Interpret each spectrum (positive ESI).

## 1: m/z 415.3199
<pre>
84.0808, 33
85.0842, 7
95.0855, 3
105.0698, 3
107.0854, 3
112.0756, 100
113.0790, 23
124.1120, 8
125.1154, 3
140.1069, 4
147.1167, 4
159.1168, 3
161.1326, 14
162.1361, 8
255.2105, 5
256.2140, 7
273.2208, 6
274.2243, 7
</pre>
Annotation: Fragments with one fitting formula: 161.1326 C12H17+, 124.1120 C8H14N+, 112.0756 C6H10NO+, 84.0808 C5H10N+. Possible markers: 84.0808 (lysine or pipecolate immonium). Observed at 9.0 min.

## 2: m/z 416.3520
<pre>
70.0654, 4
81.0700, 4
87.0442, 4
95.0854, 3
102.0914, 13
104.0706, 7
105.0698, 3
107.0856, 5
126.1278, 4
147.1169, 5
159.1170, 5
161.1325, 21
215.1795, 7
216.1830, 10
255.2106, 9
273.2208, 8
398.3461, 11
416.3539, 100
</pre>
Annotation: Likely Tomatidine, CC1CCC2(NC1)OC1CC3C4CCC5CC(O)CCC5(C)C4CCC3(C)C1C2C (C27H45NO2, [M+H]+). Class: Steroids and steroid derivatives. Observed at 8.8 min.
Chance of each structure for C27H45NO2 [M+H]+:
Tomatidine, CC1CCC2(NC1)OC1CC3C4CCC5CC(O)CCC5(C)C4CCC3(C)C1C2C, p=86%
something else, p=14%
Peak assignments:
70.0654 C4H8N+
81.0700 C6H9+
87.0442 C4H7O2+
95.0854 C7H11+
102.0914 C5H12NO+
104.0706 C4H10NO2+
105.0698 C8H9+
107.0856 C8H11+
126.1278 C8H16N+
147.1169 C11H15+
159.1170 C12H15+
161.1325 C12H17+
215.1795 C16H23+
255.2106 C19H27+
273.2208 C19H29O+
416.3539 C27H46NO2+ (precursor)

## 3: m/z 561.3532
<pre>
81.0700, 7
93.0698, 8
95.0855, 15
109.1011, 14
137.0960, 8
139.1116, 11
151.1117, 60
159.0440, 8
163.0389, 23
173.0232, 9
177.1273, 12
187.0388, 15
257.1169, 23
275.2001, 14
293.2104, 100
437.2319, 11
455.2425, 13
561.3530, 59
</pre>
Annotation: Candidate ion formulas, none certain: C31H49N2O7+ (score 0.88, explains 91%). Under C31H49N2O7+: fragment formulas: 293.2104 C18H29O3+, 275.2001 C18H27O2+, 257.1169 C16H17O3+, 187.0388 C11H7O3+, 177.1273 C12H17O+, 163.0389 C9H7O3+, 159.0440 C10H7O2+, 151.1117 C10H15O+, 139.1116 C9H15O+, 137.0960 C9H13O+, 109.1011 C8H13+, 95.0855 C7H11+, 93.0698 C7H9+, 81.0700 C6H9+. Observed at 9.2 min.

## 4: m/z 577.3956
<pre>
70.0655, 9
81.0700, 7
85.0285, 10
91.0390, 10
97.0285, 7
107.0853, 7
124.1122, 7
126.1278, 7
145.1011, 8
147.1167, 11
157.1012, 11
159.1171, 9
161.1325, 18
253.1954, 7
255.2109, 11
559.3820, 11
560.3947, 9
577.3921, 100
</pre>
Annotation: Candidate ion formulas, none certain: C31H53N4O6+ (score 0.51, explains 94%). Top candidate: [M+H]+ of C31H52N4O6. Under C31H53N4O6+: fragments: 255.2109 C19H27+, 253.1954 C19H25+, 161.1325 C12H17+, 159.1171 C12H15+, 157.1012 C12H13+, 147.1167 C11H15+, 145.1011 C11H13+, 126.1278 C8H16N+, 124.1122 C8H14N+, 107.0853 C8H11+, 97.0285 C5H5O2+, 91.0390 C3H7O3+, 85.0285 C4H5O2+, 81.0700 C6H9+, 70.0655 C4H8N+. Observed at 8.7 min.

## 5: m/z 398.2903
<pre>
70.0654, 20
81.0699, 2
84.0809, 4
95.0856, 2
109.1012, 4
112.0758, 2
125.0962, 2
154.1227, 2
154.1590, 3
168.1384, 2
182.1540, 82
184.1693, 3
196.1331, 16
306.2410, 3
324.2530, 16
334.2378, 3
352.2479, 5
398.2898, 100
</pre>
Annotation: The ion is C22H40NO5+. This scan alone may not settle the call. Observed at 9.0 min.
Peak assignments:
70.0654 C4H8N+
84.0809 C5H10N+
109.1012 C8H13+
182.1540 C11H20NO+
196.1331 C11H18NO2+
324.2530 C19H34NO3+
334.2378 C20H32NO3+
352.2479 C20H34NO4+
398.2898 C22H40NO5+ (precursor)

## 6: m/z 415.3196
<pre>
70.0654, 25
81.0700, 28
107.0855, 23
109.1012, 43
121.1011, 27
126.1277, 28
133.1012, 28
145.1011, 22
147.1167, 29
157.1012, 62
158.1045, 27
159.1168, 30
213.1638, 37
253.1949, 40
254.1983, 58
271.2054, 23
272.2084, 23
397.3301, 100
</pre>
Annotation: Fragments with one fitting formula: 159.1168 C12H15+, 157.1012 C12H13+, 147.1167 C11H15+, 145.1011 C11H13+, 133.1012 C10H13+, 126.1277 C8H16N+, 121.1011 C9H13+, 109.1012 C8H13+, 107.0855 C8H11+, 81.0700 C6H9+, 70.0654 C4H8N+. Possible markers: 70.0654 (proline immonium). Observed at 9.2 min.

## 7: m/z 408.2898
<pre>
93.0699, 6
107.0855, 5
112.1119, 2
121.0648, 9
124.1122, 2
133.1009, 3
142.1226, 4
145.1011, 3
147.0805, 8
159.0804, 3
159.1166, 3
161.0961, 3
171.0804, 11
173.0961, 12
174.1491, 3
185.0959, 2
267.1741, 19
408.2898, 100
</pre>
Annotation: C27H38NO2+; most likely C27H37NO2 as [M+H]+. No structure assigned. Observed at 8.8 min.
Peak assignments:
93.0699 C7H9+
107.0855 C8H11+
112.1119 C7H14N+
121.0648 C8H9O+
124.1122 C8H14N+
133.1009 C10H13+
142.1226 C8H16NO+
145.1011 C11H13+
147.0805 C10H11O+
159.0804 C11H11O+
159.1166 C12H15+
161.0961 C11H13O+
171.0804 C12H11O+
173.0961 C12H13O+
174.1491 C9H20NO2+
185.0959 C13H13O+
267.1741 C19H23O+
408.2898 C27H38NO2+ (precursor)

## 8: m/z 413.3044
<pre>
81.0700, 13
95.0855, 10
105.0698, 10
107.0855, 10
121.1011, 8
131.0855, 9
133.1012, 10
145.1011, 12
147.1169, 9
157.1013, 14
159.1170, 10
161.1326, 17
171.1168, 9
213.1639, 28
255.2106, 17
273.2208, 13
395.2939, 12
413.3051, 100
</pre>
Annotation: Losses from the precursor: H2O to 395.2939. Fragments with one fitting formula: 171.1168 C13H15+, 161.1326 C12H17+, 159.1170 C12H15+, 157.1013 C12H13+, 147.1169 C11H15+, 145.1011 C11H13+, 133.1012 C10H13+, 131.0855 C10H11+, 121.1011 C9H13+, 107.0855 C8H11+, 105.0698 C8H9+, 95.0855 C7H11+, 81.0700 C6H9+. Observed at 9.3 min.

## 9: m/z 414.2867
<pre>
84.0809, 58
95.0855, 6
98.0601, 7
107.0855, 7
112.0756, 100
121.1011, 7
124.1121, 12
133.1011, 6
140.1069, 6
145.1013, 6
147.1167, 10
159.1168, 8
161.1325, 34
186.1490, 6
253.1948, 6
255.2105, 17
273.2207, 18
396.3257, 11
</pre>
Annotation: Fragments with one fitting formula: 161.1325 C12H17+, 159.1168 C12H15+, 147.1167 C11H15+, 145.1013 C11H13+, 140.1069 C8H14NO+, 133.1011 C10H13+, 124.1121 C8H14N+, 121.1011 C9H13+, 112.0756 C6H10NO+, 107.0855 C8H11+, 98.0601 C5H8NO+, 95.0855 C7H11+, 84.0809 C5H10N+. Possible markers: 84.0809 (lysine or pipecolate immonium). Observed at 9.0 min.

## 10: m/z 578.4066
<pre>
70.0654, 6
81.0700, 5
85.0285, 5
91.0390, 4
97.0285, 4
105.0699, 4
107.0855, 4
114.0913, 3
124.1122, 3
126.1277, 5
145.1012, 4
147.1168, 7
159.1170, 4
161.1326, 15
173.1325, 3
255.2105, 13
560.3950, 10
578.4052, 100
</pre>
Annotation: Best ion formula, uncertain: C33H56NO7+. Observed at 9.2 min.
Chance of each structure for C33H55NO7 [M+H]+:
CC1CCC2(NC1)OC1CC3C4CCC5CC(OC6OC(CO)C(O)C(O)C6O)CCC5(C)C4CCC3(C)C1C2C, p=40%
Capsicastrine, CC1CCC(C(C)C2C(O)CC3C4CC=C5CC(OC6OC(CO)C(O)C(O)C6O)CCC5(C)C4CCC32C)NC1, p=6%
something else, p=54%
Peak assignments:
70.0654 C4H8N+
81.0700 C6H9+
85.0285 C4H5O2+
91.0390 C3H7O3+
97.0285 C5H5O2+
105.0699 C8H9+
107.0855 C8H11+
114.0913 C6H12NO+
124.1122 C8H14N+
126.1277 C8H16N+
145.1012 C11H13+
147.1168 C11H15+
159.1170 C12H15+
161.1326 C12H17+
173.1325 C13H17+
255.2105 C19H27+
560.3950 C33H54NO6+
578.4052 C33H56NO7+ (precursor)

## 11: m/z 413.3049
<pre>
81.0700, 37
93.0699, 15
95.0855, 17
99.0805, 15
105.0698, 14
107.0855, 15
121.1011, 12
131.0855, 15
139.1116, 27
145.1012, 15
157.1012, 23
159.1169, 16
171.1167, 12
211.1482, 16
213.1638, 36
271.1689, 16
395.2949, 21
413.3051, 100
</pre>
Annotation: Losses from the precursor: H2O to 395.2949. Fragments with one fitting formula: 171.1167 C13H15+, 159.1169 C12H15+, 157.1012 C12H13+, 145.1012 C11H13+, 139.1116 C9H15O+, 131.0855 C10H11+, 121.1011 C9H13+, 107.0855 C8H11+, 105.0698 C8H9+, 99.0805 C6H11O+, 95.0855 C7H11+, 93.0699 C7H9+, 81.0700 C6H9+. Observed at 8.8 min.

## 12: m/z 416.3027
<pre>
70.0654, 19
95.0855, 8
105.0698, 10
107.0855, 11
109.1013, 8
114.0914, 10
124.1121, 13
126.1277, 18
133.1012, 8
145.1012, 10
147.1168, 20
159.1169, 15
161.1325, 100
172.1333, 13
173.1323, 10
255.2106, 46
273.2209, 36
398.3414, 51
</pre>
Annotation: Fragments with one fitting formula: 173.1323 C13H17+, 172.1333 C9H18NO2+, 161.1325 C12H17+, 159.1169 C12H15+, 147.1168 C11H15+, 145.1012 C11H13+, 133.1012 C10H13+, 126.1277 C8H16N+, 124.1121 C8H14N+, 114.0914 C6H12NO+, 109.1013 C8H13+, 107.0855 C8H11+, 105.0698 C8H9+, 95.0855 C7H11+, 70.0654 C4H8N+. Possible markers: 70.0654 (proline immonium). Observed at 9.0 min.

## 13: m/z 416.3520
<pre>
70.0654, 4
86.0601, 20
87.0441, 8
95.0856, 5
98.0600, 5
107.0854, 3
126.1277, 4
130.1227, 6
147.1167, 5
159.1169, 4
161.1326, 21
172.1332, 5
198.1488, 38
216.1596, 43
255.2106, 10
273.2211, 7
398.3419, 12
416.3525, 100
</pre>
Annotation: The ion is C27H46NO2+. Class: Steroids and steroid derivatives. Observed at 8.9 min.
Peak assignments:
70.0654 C4H8N+
86.0601 C4H8NO+
87.0441 C4H7O2+
95.0856 C7H11+
98.0600 C5H8NO+
107.0854 C8H11+
126.1277 C8H16N+
130.1227 C7H16NO+
147.1167 C11H15+
159.1169 C12H15+
161.1326 C12H17+
172.1332 C9H18NO2+
198.1488 C11H20NO2+
255.2106 C19H27+
273.2211 C19H29O+
398.3419 C27H44NO+
416.3525 C27H46NO2+ (precursor)

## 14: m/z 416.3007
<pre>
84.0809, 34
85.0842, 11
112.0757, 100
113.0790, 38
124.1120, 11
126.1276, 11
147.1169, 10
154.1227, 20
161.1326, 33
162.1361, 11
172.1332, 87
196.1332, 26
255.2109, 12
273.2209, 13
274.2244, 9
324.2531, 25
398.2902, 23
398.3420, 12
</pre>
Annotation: Best ion formula, uncertain: C22H42NO6+. Another ion of the same compound would help confirm this. Observed at 9.0 min.
Peak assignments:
84.0809 C5H10N+
112.0757 C6H10NO+
124.1120 C8H14N+
126.1276 C8H16N+
147.1169 C11H15+
154.1227 C9H16NO+
161.1326 C12H17+
172.1332 C9H18NO2+
196.1332 C11H18NO2+
255.2109 C19H27+
273.2209 C19H29O+
324.2531 C19H34NO3+
398.2902 C22H40NO5+

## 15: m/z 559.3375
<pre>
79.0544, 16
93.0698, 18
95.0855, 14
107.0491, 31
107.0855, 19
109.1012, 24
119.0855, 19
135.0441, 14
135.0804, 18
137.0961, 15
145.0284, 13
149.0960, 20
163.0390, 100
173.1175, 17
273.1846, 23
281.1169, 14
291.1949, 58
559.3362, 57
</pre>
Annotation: Best ion formula, uncertain: C31H47N2O7+. Observed at 9.2 min.
Peak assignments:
79.0544 C6H7+
93.0698 C7H9+
95.0855 C7H11+
107.0491 C7H7O+
107.0855 C8H11+
109.1012 C8H13+
119.0855 C9H11+
135.0441 C8H7O2+
135.0804 C9H11O+
137.0961 C9H13O+
145.0284 C9H5O2+
149.0960 C10H13O+
163.0390 C9H7O3+
173.1175 C9H17O3+
273.1846 C18H25O2+
281.1169 C18H17O3+
291.1949 C18H27O3+
559.3362 C31H47N2O7+ (precursor)

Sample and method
Organism or sample type: Solanum lycopersicum
Acquired on: Q Exactive
Study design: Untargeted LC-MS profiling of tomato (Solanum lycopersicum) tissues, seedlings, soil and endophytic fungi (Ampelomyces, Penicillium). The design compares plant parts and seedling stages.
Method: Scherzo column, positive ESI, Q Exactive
Material: Roots
Extract: methanol-water (1:1)
Data set: Tomato Endophyte Positive Mode
